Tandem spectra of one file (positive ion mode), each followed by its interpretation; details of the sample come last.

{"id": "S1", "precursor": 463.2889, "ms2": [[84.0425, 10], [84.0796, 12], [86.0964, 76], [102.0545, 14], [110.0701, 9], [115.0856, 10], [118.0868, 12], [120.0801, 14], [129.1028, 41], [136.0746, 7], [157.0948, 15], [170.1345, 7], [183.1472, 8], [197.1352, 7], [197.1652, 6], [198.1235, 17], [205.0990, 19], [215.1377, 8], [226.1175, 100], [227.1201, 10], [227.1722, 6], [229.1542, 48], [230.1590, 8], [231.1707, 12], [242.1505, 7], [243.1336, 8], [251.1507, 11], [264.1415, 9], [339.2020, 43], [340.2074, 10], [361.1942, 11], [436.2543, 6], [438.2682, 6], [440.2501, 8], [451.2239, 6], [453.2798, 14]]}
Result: By mass alone: 129.1028 C6H13N2O+, 120.0801 C8H10N+, 118.0868 C5H12NO2+, 102.0545 C4H8NO2+, 86.0964 C5H12N+. Elutes at 157 s.

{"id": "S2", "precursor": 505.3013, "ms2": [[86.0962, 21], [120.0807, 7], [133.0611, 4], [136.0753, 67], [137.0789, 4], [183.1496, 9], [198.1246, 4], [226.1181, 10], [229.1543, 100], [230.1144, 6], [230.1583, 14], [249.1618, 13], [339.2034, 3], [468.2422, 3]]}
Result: Peaks explained: 249.1618 C19H21+, 229.1543 C11H21N2O3+, 136.0753 C8H10NO+, 86.0962 C5H12N+. Likely formula C26H40N4O6 ([M+H]+, ion C26H41N4O6+). Elutes at 162 s.

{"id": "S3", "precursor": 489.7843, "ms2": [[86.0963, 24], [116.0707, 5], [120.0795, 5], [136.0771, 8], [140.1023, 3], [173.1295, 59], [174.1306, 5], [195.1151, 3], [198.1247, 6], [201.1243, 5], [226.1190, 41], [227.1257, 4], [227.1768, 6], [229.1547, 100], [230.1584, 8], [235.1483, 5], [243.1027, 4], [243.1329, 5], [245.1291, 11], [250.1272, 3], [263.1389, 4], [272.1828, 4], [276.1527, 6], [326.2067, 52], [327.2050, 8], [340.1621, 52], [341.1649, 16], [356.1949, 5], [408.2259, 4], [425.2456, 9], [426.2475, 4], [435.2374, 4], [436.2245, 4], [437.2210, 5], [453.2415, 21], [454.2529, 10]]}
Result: By mass alone: 116.0707 C5H10NO2+, 86.0963 C5H12N+. Elutes at 168 s.

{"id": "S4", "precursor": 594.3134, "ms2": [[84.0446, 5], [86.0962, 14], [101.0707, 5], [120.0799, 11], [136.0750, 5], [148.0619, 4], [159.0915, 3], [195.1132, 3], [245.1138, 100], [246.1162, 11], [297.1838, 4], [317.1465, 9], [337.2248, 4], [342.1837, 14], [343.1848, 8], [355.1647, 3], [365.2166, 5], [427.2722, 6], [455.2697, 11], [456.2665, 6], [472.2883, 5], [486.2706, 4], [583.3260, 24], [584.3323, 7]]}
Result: By mass alone: 120.0799 C8H10N+, 86.0962 C5H12N+, 84.0446 C4H6NO+. Elutes at 171 s.

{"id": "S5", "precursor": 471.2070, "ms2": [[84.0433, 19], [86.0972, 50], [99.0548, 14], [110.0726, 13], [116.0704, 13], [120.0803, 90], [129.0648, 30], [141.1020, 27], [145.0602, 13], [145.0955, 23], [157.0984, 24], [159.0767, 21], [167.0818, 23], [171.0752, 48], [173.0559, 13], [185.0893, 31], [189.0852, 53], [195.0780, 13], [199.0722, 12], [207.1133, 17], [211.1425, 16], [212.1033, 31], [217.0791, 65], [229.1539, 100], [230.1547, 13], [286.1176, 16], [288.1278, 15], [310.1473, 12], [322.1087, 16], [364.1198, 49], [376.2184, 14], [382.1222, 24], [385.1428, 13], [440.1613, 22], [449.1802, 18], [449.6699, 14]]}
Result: By mass alone: 171.0752 C7H11N2O3+, 141.1020 C7H13N2O+, 129.0648 C5H9N2O2+, 120.0803 C8H10N+, 84.0433 C4H6NO+. Elutes at 171 s.

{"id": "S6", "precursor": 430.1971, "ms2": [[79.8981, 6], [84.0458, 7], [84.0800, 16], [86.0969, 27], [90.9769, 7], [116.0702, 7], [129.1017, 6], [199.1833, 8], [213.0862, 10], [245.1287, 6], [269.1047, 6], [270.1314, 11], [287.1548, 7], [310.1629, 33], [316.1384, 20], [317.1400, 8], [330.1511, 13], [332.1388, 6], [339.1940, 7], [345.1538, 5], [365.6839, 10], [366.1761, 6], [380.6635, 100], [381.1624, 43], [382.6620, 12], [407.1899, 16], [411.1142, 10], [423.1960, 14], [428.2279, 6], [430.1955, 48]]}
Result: By mass alone: 116.0702 C5H10NO2+, 86.0969 C5H12N+, 84.0800 C5H10N+. Elutes at 175 s.

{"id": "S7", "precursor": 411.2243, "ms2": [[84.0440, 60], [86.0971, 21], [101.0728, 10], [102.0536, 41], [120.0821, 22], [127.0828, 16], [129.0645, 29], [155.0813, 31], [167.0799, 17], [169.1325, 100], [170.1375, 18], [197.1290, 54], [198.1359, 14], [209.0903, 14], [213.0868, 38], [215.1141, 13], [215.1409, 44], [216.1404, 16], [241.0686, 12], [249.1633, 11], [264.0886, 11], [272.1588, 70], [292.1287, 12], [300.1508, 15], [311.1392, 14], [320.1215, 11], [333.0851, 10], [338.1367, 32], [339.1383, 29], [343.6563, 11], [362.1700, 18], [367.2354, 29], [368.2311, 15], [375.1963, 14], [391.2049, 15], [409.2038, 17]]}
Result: Ion formula probably C19H31N4O6+. A better scan would help confirm this. Elutes at 176 s.

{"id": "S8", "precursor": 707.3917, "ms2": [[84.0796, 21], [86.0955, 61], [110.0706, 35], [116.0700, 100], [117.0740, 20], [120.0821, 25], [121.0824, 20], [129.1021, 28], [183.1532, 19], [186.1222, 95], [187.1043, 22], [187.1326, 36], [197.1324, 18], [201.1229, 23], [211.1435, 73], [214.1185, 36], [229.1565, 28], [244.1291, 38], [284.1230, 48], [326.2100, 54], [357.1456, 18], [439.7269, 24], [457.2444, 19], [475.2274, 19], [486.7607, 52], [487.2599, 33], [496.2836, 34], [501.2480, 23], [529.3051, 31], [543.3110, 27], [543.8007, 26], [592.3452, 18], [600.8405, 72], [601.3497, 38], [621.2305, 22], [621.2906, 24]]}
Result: By mass alone: 129.1021 C6H13N2O+, 116.0700 C5H10NO2+, 110.0706 C5H8N3+, 86.0955 C5H12N+, 84.0796 C5H10N+. Elutes at 177 s.

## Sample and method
Instrument: maXis
Method: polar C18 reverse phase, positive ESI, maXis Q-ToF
Strain: Enterococcus faecium ERV165
Run type: medium control
Time: 72 h anaerobic incubation
Medium: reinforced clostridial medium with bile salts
Extract: methanol
Data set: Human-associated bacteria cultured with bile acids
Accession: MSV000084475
